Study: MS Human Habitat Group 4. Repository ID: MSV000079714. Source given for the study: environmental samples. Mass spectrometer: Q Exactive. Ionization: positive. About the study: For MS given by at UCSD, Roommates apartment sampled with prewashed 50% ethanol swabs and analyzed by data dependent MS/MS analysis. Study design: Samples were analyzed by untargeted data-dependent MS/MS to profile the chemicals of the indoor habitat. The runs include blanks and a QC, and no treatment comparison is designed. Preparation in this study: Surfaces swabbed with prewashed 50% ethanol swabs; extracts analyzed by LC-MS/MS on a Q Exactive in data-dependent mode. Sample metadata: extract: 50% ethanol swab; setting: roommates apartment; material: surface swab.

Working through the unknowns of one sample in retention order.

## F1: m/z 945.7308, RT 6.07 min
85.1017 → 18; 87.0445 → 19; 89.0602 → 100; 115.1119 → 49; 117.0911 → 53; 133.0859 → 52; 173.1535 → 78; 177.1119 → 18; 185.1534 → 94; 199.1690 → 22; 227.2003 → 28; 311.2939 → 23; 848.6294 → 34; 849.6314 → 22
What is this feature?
Low-mass fragments fit 117.0911 C6H13O2+, 115.1119 C7H15O+, 89.0602 C4H9O2+, 87.0445 C4H7O2+, 85.1017 C6H13+. Possible markers: 89.0602 (polyethylene glycol unit).

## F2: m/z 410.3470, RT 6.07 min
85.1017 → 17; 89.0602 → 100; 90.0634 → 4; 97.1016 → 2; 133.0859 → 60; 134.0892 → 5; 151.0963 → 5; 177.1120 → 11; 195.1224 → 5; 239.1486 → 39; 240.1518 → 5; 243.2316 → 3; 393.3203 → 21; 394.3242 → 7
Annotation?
[M+NH4]+ of C21H44O6; a weak lead is 2-[2-[2-[2-(2-undecoxyethoxy)ethoxy]ethoxy]ethoxy]ethanol, CCCCCCCCCCCOCCOCCOCCOCCOCCO or something close to it. Class: Organooxygen compounds.
Annotated peaks: m/z 85.1017 C6H13+; m/z 151.0963 C6H15O4+; m/z 195.1224 C8H19O5+; m/z 239.1486 C10H23O6+; m/z 393.3203 C21H45O6+
Ranked candidates for C21H44O6 [M+NH4]+: 2-[2-[2-[2-(2-undecoxyethoxy)ethoxy]ethoxy]ethoxy]ethanol, CCCCCCCCCCCOCCOCCOCCOCCOCCO: 0.66; CC(C)CCCCCCCCOCCOCCOCCOCCOCCO: 0.05; something else: 0.29

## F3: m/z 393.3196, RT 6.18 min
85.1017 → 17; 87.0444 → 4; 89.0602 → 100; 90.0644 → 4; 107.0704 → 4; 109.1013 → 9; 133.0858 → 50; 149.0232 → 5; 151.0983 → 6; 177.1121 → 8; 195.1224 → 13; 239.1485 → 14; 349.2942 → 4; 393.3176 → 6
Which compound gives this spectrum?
[M+H]+ of C21H44O6; a weak lead is 2-[2-[2-[2-(2-undecoxyethoxy)ethoxy]ethoxy]ethoxy]ethanol, CCCCCCCCCCCOCCOCCOCCOCCOCCO or something close to it. Class: Organooxygen compounds.
Annotated peaks: m/z 85.1017 C6H13+; m/z 109.1013 C8H13+; m/z 195.1224 C8H19O5+; m/z 239.1485 C10H23O6+; m/z 349.2942 C19H41O5+; m/z 393.3176 precursor
Ranked candidates for C21H44O6 [M+H]+: 2-[2-[2-[2-(2-undecoxyethoxy)ethoxy]ethoxy]ethoxy]ethanol, CCCCCCCCCCCOCCOCCOCCOCCOCCO: 0.51; CCCCCCCCC(C)COCCOCCOCCOCCOCCO: 0.04; CCCCCCCC(C)CCOCCOCCOCCOCCOCCO: 0.03; CCCCCCC(C)CCCOCCOCCOCCOCCOCCO: 0.03; something else: 0.39

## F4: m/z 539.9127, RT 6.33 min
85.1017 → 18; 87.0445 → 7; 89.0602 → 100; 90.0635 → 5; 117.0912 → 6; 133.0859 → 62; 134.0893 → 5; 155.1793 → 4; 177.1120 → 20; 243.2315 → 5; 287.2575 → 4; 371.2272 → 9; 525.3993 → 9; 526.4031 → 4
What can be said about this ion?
Low-mass fragments fit 117.0912 C6H13O2+, 89.0602 C4H9O2+, 87.0445 C4H7O2+, 85.1017 C6H13+. Possible markers: 89.0602 (polyethylene glycol unit).

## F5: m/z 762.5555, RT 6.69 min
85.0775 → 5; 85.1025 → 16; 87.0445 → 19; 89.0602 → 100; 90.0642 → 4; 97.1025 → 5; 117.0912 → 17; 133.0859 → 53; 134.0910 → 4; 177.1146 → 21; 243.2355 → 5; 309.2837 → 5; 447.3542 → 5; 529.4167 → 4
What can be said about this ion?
Best ion formula, uncertain: C37H80NO14+. Class: Organooxygen compounds.
Annotated peaks: m/z 87.0445 C4H7O2+; m/z 89.0602 C4H9O2+; m/z 117.0912 C6H13O2+; m/z 177.1146 C11H15NO+•

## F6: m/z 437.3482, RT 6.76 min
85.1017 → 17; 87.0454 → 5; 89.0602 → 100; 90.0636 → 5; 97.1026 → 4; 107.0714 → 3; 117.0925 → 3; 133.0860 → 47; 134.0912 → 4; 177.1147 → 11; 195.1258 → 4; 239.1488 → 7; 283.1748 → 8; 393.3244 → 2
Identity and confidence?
[M+H]+ of C23H48O7; a weak lead is CCCCCCCCCCCOCCOCCOCCOCCOCCOCCO or something close to it. Class: Organooxygen compounds.
Annotated peaks: m/z 85.1017 C6H13+; m/z 89.0602 C4H9O2+; m/z 239.1488 C10H23O6+; m/z 283.1748 C12H27O7+
Ranked candidates for C23H48O7 [M+H]+: CCCCCCCCCCCOCCOCCOCCOCCOCCOCCO: 0.35; something else: 0.65

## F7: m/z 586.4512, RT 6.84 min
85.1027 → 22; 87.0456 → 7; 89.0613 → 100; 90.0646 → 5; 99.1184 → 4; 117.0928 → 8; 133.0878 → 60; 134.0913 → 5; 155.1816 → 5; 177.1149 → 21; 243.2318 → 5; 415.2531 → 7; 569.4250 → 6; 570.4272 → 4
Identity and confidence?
Composition C29H64NO10+; not identified further. A better scan would help confirm this.

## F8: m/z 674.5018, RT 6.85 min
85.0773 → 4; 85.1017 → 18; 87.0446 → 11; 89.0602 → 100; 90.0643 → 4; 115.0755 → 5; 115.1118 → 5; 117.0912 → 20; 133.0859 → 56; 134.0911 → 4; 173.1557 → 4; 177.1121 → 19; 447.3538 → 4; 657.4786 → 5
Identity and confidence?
[M+NH4]+ of C33H68O12; a weak lead is CCCCCCCCCCCOCCOCCOCCOCCOCCOCCOCCOCCOCCOCCOCCO or something close to it. Class: Organooxygen compounds.
Annotated peaks: m/z 85.1017 C6H13+; m/z 87.0446 C4H7O2+; m/z 89.0602 C4H9O2+; m/z 115.0755 C6H11O2+; m/z 115.1118 C7H15O+; m/z 117.0912 C6H13O2+; m/z 177.1121 C8H17O4+; m/z 657.4786 C33H69O12+
Ranked candidates for C33H68O12 [M+NH4]+: CCCCCCCCCCCOCCOCCOCCOCCOCCOCCOCCOCCOCCOCCOCCO: 0.36; something else: 0.64

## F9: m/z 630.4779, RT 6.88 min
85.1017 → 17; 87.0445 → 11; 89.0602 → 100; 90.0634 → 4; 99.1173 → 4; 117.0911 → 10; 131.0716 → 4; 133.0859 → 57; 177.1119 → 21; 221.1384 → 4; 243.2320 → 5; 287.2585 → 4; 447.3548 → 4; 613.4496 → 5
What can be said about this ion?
[M+NH4]+ of C31H64O11; a weak lead is CCCCCCCCCCCOCCOCCOCCOCCOCCOCCOCCOCCOCCOCCO or something close to it. Class: Organooxygen compounds.
Annotated peaks: m/z 85.1017 C6H13+; m/z 87.0445 C4H7O2+; m/z 89.0602 C4H9O2+; m/z 99.1173 C7H15+; m/z 117.0911 C6H13O2+; m/z 177.1119 C8H17O4+; m/z 221.1384 C10H21O5+; m/z 243.2320 C15H31O2+; m/z 287.2585 C17H35O3+; m/z 613.4496 C31H65O11+
Ranked candidates for C31H64O11 [M+NH4]+: CCCCCCCCCCCOCCOCCOCCOCCOCCOCCOCCOCCOCCOCCO: 0.57; something else: 0.43

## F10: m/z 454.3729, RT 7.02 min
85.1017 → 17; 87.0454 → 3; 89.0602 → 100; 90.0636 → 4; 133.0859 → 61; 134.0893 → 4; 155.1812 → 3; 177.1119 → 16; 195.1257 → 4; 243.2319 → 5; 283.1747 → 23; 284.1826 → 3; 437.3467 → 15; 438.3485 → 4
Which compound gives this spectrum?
[M+NH4]+ of C23H48O7; a weak lead is CCCCCCCCCCCOCCOCCOCCOCCOCCOCCO or something close to it. Class: Organooxygen compounds.
Annotated peaks: m/z 85.1017 C6H13+; m/z 89.0602 C4H9O2+; m/z 177.1119 C8H17O4+; m/z 243.2319 C15H31O2+; m/z 283.1747 C12H27O7+; m/z 437.3467 C23H49O7+
Ranked candidates for C23H48O7 [M+NH4]+: CCCCCCCCCCCOCCOCCOCCOCCOCCOCCO: 0.66; something else: 0.34

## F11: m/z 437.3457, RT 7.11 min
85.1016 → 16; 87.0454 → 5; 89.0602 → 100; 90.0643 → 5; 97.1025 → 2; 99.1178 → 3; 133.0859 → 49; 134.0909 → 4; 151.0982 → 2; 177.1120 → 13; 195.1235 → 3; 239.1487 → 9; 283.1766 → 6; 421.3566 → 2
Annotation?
[M+H]+ of C23H48O7; a weak lead is CCCCCCCCCCCOCCOCCOCCOCCOCCOCCO or something close to it. Class: Organooxygen compounds.
Annotated peaks: m/z 85.1016 C6H13+; m/z 89.0602 C4H9O2+; m/z 177.1120 C8H17O4+; m/z 239.1487 C10H23O6+; m/z 283.1766 C12H27O7+
Ranked candidates for C23H48O7 [M+H]+: CCCCCCCCCCCOCCOCCOCCOCCOCCOCCO: 0.35; something else: 0.65

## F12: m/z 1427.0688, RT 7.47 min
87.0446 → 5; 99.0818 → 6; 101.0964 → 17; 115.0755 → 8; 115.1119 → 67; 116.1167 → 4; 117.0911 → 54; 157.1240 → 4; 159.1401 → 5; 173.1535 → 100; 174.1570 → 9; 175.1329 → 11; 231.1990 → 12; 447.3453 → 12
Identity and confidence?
Low-mass fragments fit 117.0911 C6H13O2+, 115.1119 C7H15O+, 115.0755 C6H11O2+, 101.0964 C6H13O+.

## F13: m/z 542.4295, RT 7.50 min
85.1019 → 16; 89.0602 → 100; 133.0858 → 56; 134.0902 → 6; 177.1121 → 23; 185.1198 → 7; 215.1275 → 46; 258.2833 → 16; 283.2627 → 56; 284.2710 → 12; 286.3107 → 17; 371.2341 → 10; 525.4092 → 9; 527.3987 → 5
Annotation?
Low-mass fragments fit 89.0602 C4H9O2+, 85.1019 C6H13+. Possible markers: 89.0602 (polyethylene glycol unit).

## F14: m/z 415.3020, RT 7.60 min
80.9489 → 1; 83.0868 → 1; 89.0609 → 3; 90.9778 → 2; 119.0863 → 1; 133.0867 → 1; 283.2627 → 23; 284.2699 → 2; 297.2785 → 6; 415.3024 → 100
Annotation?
Unknown.

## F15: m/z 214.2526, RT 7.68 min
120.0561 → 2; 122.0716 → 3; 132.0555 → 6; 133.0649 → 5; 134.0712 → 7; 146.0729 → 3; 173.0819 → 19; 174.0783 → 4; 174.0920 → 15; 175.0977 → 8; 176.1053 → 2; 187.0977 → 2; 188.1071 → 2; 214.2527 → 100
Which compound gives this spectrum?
Best ion formula, uncertain: C14H32N+.
